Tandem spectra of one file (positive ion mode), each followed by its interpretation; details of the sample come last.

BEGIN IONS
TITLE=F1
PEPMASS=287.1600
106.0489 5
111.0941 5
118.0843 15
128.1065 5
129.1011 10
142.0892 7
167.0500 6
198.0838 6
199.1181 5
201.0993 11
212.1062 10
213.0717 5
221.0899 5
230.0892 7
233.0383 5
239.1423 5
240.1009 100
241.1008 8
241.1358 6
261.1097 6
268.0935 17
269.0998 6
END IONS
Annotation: Fragments with one fitting formula: 128.1065 C7H14NO+, 106.0489 C3H8NO3+. Formula: undetermined. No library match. Retention time: 6.6 min.

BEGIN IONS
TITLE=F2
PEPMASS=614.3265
102.0569 4
116.0710 6 C5H10NO2+
166.0550 5
183.1490 30 C10H19N2O+
194.0569 11
197.1292 3
211.1445 24
212.1465 5
215.1398 5
225.1240 5
227.1046 3
229.1546 8 C11H21N2O3+
230.1140 4
241.0806 6 C10H13N2O5+
259.1150 6
261.1335 100 C13H17N4O2+
262.1375 11
289.1293 22
290.1354 4
326.2051 5 C16H28N3O4+
341.1771 3
386.1803 7 C19H24N5O4+
END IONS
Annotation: Tentative composition C30H44N7O7+. Retention time: 6.2 min.

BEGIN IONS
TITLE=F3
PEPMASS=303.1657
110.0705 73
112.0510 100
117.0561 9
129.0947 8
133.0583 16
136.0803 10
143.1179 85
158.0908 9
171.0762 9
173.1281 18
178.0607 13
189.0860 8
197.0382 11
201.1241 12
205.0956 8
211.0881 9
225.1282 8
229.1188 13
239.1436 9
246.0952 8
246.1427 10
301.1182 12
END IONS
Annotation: Fragments with one fitting formula: 143.1179 C7H15N2O+, 110.0705 C5H8N3+. Tentative formulas, best first: C12H23N4O5+ (score 0.08, explains 53%). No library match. Retention time: 1.7 min.

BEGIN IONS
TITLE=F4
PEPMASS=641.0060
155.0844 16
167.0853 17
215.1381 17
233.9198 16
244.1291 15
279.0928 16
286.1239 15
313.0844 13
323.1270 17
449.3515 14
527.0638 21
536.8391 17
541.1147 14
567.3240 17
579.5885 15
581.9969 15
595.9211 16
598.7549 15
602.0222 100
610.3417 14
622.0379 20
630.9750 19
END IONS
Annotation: Fragments with one fitting formula: 167.0853 C13H11+, 155.0844 C12H11+. Formula: undetermined. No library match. Retention time: 13.4 min.

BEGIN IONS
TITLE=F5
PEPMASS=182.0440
95.0667 6
108.0442 43 C6H6NO+
109.0475 14
110.0239 8 C5H4NO2+
126.0525 8
136.0409 51
137.0428 6
140.0792 9
154.0490 100 C7H8NO3+
166.1351 5
END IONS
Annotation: Tentative composition C8H8NO4+. This spectrum alone may not be enough to confirm it. Retention time: 12.3 min.

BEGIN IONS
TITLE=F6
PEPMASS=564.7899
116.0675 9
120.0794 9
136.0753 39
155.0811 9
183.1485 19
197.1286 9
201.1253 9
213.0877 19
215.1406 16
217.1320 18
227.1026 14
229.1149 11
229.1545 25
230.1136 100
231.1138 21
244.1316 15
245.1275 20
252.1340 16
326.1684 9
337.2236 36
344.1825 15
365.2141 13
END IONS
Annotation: Fragments with one fitting formula: 155.0811 C7H11N2O2+, 136.0753 C8H10NO+. Formula: undetermined. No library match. Retention time: 6.0 min.

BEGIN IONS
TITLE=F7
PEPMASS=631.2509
120.0792 12
130.0634 18
132.0804 16 C9H10N+
159.0891 11
166.0880 11
183.1495 12
187.0865 23 C11H11N2O+
188.0706 68 C11H10NO2+
201.1213 11
205.0969 54 C11H13N2O2+
215.1351 13
217.1297 23
229.1559 46 C14H19N3+•
230.1142 13
241.0812 10
244.1271 12
254.1094 15
270.1238 56 C17H18O3+•
271.1255 16
298.1175 18 C16H16N3O3+
316.1282 100 C16H18N3O4+
317.1341 14
END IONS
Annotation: Tentative composition C32H35N6O8+. Retention time: 5.7 min.

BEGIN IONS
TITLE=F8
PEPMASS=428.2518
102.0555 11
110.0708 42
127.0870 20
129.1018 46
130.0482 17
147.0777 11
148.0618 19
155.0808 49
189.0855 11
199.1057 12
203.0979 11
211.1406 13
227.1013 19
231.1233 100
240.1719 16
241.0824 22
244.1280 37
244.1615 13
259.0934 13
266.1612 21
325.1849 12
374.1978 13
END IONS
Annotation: Fragments with one fitting formula: 155.0808 C7H11N2O2+, 129.1018 C6H13N2O+, 110.0708 C5H8N3+. Formula: undetermined. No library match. Retention time: 3.3 min.

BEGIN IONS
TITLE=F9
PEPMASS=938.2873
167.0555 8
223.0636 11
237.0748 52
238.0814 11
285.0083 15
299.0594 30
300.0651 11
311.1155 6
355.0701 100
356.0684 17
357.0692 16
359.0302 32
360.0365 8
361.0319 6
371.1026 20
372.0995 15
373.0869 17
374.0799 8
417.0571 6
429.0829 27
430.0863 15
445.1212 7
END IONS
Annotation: Likely siloxane background ion. Retention time: 11.2 min.

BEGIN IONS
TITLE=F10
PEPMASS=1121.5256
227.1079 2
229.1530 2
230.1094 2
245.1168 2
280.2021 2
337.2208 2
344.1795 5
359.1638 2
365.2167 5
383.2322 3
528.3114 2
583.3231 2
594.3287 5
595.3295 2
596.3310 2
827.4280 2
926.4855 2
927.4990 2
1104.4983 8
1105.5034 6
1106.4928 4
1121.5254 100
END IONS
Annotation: Mass differences fit NH3 to 1104.4983. Formula: undetermined. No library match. Retention time: 6.7 min.

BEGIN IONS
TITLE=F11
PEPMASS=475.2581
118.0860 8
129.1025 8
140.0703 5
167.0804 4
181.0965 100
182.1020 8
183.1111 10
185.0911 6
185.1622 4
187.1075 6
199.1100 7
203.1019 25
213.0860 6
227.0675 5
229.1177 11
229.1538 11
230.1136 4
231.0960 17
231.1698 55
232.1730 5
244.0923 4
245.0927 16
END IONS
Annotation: Fragments with one fitting formula: 140.0703 C7H10NO2+, 118.0860 C5H12NO2+. Formula: undetermined. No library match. Retention time: 2.9 min.

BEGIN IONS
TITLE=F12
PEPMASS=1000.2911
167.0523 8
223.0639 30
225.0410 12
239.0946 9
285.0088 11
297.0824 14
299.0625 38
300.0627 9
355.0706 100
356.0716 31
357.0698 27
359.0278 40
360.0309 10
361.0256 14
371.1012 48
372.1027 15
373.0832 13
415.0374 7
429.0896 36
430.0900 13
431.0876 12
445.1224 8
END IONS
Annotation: Likely siloxane background ion. Retention time: 9.8 min.

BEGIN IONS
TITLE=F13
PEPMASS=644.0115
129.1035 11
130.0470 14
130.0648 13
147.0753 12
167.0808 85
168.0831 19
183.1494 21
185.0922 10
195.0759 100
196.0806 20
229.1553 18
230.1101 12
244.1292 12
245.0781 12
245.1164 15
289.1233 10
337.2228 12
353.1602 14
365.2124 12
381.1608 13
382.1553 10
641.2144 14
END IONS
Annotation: Fragments with one fitting formula: 167.0808 C8H11N2O2+, 147.0753 C5H11N2O3+, 130.0648 C9H8N+. Formula: undetermined. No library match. Retention time: 6.3 min.

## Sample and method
Acquired on: maXis
Study design: Cutibacterium acnes and Staphylococcus aureus skin bacteria were grown alone and together in BHI medium under anaerobic conditions for several days. Culture supernatants were profiled by LC-MS/MS to find metabolites changed by coculture, alongside medium and analysis blanks.
Sample: run type: medium control; medium: BHI broth, anaerobic; extract: methanol-water (4:1); time: day 6
Dataset: C.acnes and S.aureus BHI coculture
